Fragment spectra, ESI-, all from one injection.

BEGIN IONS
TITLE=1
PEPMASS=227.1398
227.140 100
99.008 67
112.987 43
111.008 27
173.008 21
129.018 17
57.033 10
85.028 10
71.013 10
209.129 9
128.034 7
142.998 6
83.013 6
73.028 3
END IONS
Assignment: C11H19N2O3-; most likely C11H20N2O3 as [M-H]-. No structure assigned. Estimated probability 0.87. The spectrum may be mixed. It comes off at 6.7 min. Collision energy 30.
Possible structures for C11H20N2O3 [M-H]- (probability): 2-amino-5-(cyclohexylamino)-5-oxopentanoic acid, NC(CCC(=O)NC1CCCCC1)C(=O)O (0.44) | not listed (0.56)

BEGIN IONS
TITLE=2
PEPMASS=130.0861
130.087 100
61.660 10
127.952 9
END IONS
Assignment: Ion formula C6H12NO2-; adduct and structure open. This scan alone may not settle the call. The spectrum may be mixed. It comes off at 7.0 min. Collision energy 30.

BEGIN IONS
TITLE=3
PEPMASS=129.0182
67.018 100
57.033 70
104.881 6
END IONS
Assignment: Ion formula C5H5O4-; adduct and structure open. This scan alone may not settle the call. Estimated probability 0.98. It comes off at 6.6 min. Collision energy 30.

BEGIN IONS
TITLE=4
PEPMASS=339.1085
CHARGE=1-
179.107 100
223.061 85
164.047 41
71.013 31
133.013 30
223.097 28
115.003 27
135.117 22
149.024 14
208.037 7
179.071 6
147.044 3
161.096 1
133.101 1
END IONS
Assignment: C16H19O8-; most likely C16H20O8 as [M-H]-. No structure assigned. Estimated probability 0.87. It comes off at 6.7 min. Collision energy 30.

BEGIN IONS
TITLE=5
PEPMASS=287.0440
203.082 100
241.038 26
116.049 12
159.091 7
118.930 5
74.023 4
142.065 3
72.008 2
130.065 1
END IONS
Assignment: Formula candidates: C11H12ClN2O5-, score 0.26. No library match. It comes off at 6.8 min. Collision energy 30.

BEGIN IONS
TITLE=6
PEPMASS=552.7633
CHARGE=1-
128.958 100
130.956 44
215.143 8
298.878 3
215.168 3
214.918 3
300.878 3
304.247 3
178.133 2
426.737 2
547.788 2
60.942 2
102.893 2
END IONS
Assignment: Reads as inorganic or metal-containing ion. Estimated probability 0.80. It comes off at 6.9 min. Collision energy 30.

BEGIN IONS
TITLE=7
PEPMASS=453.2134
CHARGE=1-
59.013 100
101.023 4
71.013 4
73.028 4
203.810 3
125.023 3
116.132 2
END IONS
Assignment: Fragment formulas: 101.023 C4H5O3-, 59.013 C2H3O2-. Best ion formula, uncertain: C23H33O9-. Estimated probability 0.63. It comes off at 6.8 min. Collision energy 30.

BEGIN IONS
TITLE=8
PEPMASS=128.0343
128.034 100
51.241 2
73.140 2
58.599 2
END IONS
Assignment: Ion formula C5H6NO3-; adduct and structure open. This scan alone may not settle the call. It comes off at 6.9 min. Collision energy 30.

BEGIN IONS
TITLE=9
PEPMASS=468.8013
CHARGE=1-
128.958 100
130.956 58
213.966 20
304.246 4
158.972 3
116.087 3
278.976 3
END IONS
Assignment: Reads as inorganic or metal-containing ion. Estimated probability 0.80. It comes off at 6.9 min. Collision energy 30.

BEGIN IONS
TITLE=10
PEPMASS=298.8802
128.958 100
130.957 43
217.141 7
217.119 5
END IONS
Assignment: Reads as inorganic or metal-containing ion. Estimated probability 0.65. It comes off at 7.0 min. Collision energy 30.

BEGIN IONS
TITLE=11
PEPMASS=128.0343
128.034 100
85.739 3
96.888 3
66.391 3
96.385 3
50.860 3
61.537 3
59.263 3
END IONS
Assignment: Ion formula C5H6NO3-; adduct and structure open. This scan alone may not settle the call. It comes off at 6.9 min. Collision energy 30.

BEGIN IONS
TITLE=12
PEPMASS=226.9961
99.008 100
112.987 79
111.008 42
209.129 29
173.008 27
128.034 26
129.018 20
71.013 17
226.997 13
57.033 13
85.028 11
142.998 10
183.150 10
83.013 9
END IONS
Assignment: Main product ions: 173.008 C6H5O6-, 129.018 C5H5O4-, 112.987 C4HO4-, 111.008 C5H3O3-, 99.008 C4H3O3-, 71.013 C3H3O2-. C6H8ClO7-; most likely C6H9ClO7 as [M-H]-. No structure assigned. Estimated probability 0.79. It comes off at 6.7 min. Collision energy 30.
Possible structures (probability): O=C1OC(C(O)CO)C2(O)OC12O as [M+Cl]- (0.08) | 5-[(1S)-1,2-dihydroxyethyl]-4-hydroperoxyoxolane-2,3-dione, O=C1OC(C(O)CO)C(OO)C1=O as [M+Cl]- (0.07) | 5-[(1S)-1,2-dihydroxyethyl]-3,3-dihydroxyoxolane-2,4-dione, O=C1OC(C(O)CO)C(=O)C1(O)O as [M+Cl]- (0.06) | O=C(O)C(O)C(O)C(Cl)C(O)C(=O)O as [M-H]- (in silico) (0.04) | not listed (0.75)

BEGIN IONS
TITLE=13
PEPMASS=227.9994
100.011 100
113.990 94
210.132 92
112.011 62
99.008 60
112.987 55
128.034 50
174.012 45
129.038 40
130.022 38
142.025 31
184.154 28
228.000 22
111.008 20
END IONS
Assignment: Best ion formula, uncertain: C6H8ClO7-. The selected precursor is its M+1 isotope peak. It comes off at 6.7 min. Collision energy 30.

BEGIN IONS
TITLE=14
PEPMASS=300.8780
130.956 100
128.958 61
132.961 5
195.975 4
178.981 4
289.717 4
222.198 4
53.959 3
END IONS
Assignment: Reads as inorganic or metal-containing ion. This scan alone may not settle the call. Estimated probability 0.78. It comes off at 6.9 min. Collision energy 30.

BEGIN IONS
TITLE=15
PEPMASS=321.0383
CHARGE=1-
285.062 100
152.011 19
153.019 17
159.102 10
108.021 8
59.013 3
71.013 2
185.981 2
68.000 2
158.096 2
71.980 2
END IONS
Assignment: Best ion formula, uncertain: C12H14ClO8-. It comes off at 6.7 min. Collision energy 30.

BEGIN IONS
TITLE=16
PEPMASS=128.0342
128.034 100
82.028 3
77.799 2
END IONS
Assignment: Neutral losses: CH2O2 to 82.028. Best ion formula, uncertain: C5H6NO3-. This scan alone may not settle the call. Estimated probability 0.90. It comes off at 7.0 min. Collision energy 30.

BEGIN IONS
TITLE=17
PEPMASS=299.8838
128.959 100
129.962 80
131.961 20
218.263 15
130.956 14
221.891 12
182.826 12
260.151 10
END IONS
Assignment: Reads as inorganic or metal-containing ion. Estimated probability 0.80. It comes off at 6.9 min. Collision energy 30.

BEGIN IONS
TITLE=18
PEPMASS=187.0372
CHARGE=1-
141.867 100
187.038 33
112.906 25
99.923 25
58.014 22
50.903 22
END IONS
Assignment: Reads as inorganic or metal-containing ion. Estimated probability 0.65. It comes off at 6.7 min. Collision energy 30.

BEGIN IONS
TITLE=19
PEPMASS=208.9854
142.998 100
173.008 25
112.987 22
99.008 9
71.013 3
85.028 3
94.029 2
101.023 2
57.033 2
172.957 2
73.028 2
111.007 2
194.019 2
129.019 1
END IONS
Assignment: Neutral losses: HCl to 173.008. Main product ions: 173.008 C6H5O6-, 142.998 C5H3O5-, 112.987 C4HO4-, 99.008 C4H3O3-. [M+Cl]- of C6H6O6; a weak lead is Dehydroascorbic acid, O=C1OC(C(O)CO)C(=O)C1=O or something close to it. Estimated probability 0.56. It comes off at 6.7 min. Collision energy 30.
Possible structures for C6H6O6 [M+Cl]- (probability): Dehydroascorbic acid, O=C1OC(C(O)CO)C(=O)C1=O (0.40) | not listed (0.60)

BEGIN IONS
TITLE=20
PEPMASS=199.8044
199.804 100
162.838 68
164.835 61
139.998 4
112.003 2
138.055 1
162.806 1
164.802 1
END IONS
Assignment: Reads as inorganic or metal-containing ion. Estimated probability 0.80. It comes off at 6.7 min. Collision energy 30.

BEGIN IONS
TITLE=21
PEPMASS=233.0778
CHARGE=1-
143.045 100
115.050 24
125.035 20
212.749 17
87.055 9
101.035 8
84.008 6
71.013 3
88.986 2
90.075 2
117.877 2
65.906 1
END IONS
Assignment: Peaks explained: 143.045 C5H7N2O3-, 125.035 C5H5N2O2-, 115.050 C4H7N2O2-. [M-H]- of C8H14N2O6; best candidate, uncertain: O=CNCC(=O)NC1OC(CO)C(O)C1O. Estimated probability 0.53. It comes off at 6.8 min. Collision energy 30.
Possible structures for C8H14N2O6 [M-H]- (probability): O=CNCC(=O)NC1OC(CO)C(O)C1O (0.53) | NC(=O)CN(C=O)C1OC(CO)C(O)C1O (0.03) | O=CNCC(=O)NC1OCC(O)C(O)C1O (in silico) (0.03) | not listed (0.41)

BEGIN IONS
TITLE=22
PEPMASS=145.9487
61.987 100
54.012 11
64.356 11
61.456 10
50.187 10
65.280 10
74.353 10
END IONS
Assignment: Reads as inorganic or metal-containing ion. This scan alone may not settle the call. Estimated probability 0.77. It comes off at 7.0 min. Collision energy 30.

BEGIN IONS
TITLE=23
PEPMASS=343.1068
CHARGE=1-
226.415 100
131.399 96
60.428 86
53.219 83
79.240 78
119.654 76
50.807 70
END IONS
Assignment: Best ion formula, uncertain: C12H23O9S-. This scan alone may not settle the call. Much of the strong signal is not assigned to this ion. It comes off at 6.8 min. Collision energy 30.

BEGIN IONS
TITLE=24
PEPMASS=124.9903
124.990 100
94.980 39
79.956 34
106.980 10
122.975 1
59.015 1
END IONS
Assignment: Reads as inorganic or metal-containing ion. Estimated probability 0.80. It comes off at 6.7 min. Collision energy 30.

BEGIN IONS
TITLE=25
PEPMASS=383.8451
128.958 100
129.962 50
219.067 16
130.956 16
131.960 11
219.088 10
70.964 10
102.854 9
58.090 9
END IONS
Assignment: Reads as inorganic or metal-containing ion. Estimated probability 0.80. It comes off at 6.9 min. Collision energy 30.

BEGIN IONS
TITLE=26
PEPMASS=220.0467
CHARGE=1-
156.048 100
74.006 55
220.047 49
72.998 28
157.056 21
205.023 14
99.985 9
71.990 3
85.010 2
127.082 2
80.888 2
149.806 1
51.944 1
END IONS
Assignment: Main product ions: 156.048 C7H10NOS-, 99.985 C3H2NOS-, 74.006 C2H4NS-. Best ion formula, uncertain: C8H14NO2S2-. Estimated probability 0.60. It comes off at 7.0 min. Collision energy 30.

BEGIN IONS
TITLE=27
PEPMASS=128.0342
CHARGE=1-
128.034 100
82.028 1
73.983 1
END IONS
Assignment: Neutral losses: CH2O2 to 82.028. Ion formula C5H6NO3-; adduct and structure open. Likely class: Carboxylic acids and derivatives. This scan alone may not settle the call. Estimated probability 0.98. It comes off at 6.7 min. Collision energy 30.

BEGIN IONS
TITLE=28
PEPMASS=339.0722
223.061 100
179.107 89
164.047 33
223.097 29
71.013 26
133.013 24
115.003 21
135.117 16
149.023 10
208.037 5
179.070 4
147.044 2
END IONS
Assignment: [M-H]- of C15H16O9, probably Sinapoyl malate, COc1cc(C=CC(=O)OC(CC(=O)O)C(=O)O)cc(OC)c1O. Likely class: Cinnamic acids and derivatives. Estimated probability 0.84. The spectrum may be mixed. It comes off at 6.7 min. Collision energy 30.
Possible structures for C15H16O9 [M-H]- (probability): Sinapoyl malate, COc1cc(C=CC(=O)OC(CC(=O)O)C(=O)O)cc(OC)c1O (0.84) | not listed (0.16)

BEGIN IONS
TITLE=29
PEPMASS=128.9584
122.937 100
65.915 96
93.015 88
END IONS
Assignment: Best ion formula, uncertain: C3HN2S2-. Much of the strong signal is not assigned to this ion. It comes off at 7.0 min. Collision energy 30.

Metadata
Organism or sample type: Arabidopsis thaliana
MS platform: Thermo Q Exactive HF hybrid Orbitrap
Method: HILIC amide, negative mode
Material: plant tissue
Study: Arabidopsis Nit1 knockout metabolomics
Repository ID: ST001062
